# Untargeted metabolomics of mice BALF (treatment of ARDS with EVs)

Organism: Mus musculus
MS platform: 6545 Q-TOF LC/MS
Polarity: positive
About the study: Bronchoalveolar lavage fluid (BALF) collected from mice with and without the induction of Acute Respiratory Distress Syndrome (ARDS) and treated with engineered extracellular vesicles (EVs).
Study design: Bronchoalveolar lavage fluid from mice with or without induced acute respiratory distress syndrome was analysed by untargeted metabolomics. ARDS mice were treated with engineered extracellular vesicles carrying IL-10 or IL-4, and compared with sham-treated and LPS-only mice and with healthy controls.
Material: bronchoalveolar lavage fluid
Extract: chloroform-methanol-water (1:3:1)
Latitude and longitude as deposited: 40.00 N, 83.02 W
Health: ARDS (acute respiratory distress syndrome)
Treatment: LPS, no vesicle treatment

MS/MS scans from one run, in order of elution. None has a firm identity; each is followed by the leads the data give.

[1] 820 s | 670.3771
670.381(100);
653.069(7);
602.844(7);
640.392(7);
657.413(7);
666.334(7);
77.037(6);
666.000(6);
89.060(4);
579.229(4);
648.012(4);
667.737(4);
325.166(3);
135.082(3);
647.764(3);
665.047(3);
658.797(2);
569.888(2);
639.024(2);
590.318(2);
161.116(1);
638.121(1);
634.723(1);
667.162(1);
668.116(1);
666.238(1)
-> Not annotated.

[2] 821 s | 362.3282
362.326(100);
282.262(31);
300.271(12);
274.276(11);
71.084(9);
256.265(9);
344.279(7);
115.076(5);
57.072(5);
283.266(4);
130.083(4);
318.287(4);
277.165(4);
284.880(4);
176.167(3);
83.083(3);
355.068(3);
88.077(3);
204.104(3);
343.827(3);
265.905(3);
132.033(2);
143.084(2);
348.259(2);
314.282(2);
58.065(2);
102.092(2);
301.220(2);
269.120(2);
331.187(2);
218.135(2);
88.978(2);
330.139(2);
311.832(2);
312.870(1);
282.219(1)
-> Best ion formula, uncertain: C20H44NO4+. A better scan would help confirm this.

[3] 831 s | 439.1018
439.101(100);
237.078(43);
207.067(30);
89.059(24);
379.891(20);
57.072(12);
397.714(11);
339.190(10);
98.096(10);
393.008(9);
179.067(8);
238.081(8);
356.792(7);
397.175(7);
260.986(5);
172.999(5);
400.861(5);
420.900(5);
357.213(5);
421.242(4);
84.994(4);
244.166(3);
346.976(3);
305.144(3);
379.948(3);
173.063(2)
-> Best ion formula, uncertain: C21H20NaO9+.

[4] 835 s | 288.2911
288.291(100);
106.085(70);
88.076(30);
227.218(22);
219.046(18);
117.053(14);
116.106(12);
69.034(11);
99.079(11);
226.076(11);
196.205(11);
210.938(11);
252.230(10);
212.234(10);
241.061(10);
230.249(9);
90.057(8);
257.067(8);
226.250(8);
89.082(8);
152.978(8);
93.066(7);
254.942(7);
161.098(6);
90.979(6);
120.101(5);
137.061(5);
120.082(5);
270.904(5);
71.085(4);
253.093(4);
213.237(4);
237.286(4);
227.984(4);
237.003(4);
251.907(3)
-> Composition C17H38NO2+; not identified further.

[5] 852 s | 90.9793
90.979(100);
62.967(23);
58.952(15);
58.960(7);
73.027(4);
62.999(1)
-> Reads as inorganic or metal-containing ion. A better scan would help confirm this.

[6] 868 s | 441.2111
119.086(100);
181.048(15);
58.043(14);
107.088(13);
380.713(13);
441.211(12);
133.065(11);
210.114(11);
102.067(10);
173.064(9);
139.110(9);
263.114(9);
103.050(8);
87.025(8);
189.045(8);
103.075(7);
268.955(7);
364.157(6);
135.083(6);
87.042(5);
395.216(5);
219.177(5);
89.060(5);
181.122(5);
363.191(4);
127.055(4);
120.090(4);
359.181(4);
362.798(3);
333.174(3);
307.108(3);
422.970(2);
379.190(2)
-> Unassigned.

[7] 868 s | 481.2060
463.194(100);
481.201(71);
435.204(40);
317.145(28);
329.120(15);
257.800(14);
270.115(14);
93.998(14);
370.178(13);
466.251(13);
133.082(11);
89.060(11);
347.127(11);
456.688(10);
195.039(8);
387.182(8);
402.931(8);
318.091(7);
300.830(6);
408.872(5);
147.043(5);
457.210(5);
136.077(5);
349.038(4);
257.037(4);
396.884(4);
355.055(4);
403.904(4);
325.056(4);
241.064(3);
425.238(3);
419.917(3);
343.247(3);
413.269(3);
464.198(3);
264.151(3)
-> Neutral losses: H2O to 463.194.

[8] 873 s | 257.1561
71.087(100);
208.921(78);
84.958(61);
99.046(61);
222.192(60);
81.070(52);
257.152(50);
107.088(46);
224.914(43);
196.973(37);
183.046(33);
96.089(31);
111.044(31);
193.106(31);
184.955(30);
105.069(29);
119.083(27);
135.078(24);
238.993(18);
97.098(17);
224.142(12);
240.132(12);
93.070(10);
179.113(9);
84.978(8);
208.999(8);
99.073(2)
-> Unassigned.

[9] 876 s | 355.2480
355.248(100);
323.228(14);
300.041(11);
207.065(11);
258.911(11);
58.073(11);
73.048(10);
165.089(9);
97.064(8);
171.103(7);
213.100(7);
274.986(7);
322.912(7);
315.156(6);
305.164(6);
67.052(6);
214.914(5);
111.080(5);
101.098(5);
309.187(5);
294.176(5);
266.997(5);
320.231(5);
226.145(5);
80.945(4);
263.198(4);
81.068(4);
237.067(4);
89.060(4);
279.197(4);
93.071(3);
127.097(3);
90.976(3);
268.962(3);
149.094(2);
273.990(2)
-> Unassigned.

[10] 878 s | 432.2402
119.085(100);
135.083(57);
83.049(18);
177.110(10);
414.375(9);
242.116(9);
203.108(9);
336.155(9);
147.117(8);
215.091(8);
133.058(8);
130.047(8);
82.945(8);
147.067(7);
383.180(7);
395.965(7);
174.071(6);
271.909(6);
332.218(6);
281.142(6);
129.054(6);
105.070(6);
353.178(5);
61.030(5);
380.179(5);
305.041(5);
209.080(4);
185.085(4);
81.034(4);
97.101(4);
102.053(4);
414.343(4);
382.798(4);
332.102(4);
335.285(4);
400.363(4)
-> Unknown.

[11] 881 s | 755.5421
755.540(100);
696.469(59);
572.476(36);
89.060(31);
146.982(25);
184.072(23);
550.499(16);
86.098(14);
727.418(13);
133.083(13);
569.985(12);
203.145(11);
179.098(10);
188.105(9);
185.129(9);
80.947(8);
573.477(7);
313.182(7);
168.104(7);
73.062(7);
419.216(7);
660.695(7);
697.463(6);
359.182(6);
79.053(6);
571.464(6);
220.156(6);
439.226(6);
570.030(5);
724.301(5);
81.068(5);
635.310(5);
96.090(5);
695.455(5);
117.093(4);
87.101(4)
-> Neutral losses: C3H9N to 696.469.

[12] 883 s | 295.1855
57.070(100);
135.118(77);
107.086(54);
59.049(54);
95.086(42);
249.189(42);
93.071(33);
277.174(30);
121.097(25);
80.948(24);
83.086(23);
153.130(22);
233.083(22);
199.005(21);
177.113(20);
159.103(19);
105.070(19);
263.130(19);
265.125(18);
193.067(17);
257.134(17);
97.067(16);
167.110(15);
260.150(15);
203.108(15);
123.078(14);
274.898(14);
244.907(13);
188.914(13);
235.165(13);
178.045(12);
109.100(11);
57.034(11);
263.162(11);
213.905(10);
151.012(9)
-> Neutral losses: H2O to 277.174, C2H4O2 to 235.165. Candidate ion formulas, none certain: C16H27N2OS+, score 0.32.

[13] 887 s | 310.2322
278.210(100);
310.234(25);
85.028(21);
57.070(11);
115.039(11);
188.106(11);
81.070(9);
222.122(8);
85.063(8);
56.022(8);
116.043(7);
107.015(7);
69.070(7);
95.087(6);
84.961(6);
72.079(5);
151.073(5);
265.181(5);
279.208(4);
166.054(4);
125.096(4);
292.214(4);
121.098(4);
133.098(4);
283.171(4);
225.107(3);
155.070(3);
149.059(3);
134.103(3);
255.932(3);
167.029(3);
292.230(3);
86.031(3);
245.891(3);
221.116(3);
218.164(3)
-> Unassigned.

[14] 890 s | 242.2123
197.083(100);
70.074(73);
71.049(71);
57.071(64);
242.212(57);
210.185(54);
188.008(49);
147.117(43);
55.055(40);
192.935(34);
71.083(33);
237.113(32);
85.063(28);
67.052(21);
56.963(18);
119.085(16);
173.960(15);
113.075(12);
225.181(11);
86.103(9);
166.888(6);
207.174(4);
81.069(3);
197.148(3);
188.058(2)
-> Neutral losses: CH4O to 210.185. Fragments: 210.185 C13H24NO+, 147.117 C11H15+, 119.085 C9H11+, 71.049 C4H7O+, 57.071 C4H9+, 55.055 C4H7+. Best ion formula, uncertain: C14H28NO2+.

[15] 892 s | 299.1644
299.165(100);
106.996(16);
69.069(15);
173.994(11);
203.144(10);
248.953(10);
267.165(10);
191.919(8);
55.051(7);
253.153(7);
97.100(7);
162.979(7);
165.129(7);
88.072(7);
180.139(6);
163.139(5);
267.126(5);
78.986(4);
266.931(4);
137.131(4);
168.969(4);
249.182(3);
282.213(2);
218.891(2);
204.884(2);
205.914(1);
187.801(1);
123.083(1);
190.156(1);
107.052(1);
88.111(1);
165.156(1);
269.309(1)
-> Unassigned.

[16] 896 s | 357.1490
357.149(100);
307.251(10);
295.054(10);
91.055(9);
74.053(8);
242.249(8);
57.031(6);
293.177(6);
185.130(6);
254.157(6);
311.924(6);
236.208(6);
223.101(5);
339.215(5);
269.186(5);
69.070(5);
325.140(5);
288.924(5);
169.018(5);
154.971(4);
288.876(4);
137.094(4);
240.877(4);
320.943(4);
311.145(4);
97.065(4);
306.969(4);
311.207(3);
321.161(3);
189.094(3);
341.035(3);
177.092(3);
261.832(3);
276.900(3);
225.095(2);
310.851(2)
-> Unassigned.
